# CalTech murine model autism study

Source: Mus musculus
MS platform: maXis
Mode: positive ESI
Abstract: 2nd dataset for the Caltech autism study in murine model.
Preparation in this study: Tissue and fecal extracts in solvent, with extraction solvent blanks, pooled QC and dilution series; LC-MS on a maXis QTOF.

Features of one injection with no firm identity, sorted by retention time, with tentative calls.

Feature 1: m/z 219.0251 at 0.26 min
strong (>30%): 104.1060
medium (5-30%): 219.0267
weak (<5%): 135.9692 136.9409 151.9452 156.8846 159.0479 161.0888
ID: Likely inorganic or metal-containing ion. A better scan would help confirm this. Confidence 0.55.

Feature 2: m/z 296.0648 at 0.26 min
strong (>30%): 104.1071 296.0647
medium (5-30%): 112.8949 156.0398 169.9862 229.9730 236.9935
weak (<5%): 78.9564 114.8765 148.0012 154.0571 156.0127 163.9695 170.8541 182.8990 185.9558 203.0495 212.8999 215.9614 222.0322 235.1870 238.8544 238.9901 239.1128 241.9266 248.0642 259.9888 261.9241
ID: Best ion formula, uncertain: C8H20KNO6P+. A better scan would help confirm this.

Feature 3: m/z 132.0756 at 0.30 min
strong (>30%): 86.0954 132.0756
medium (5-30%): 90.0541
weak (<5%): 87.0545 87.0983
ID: Ion formula C4H10N3O2+; adduct and structure open.
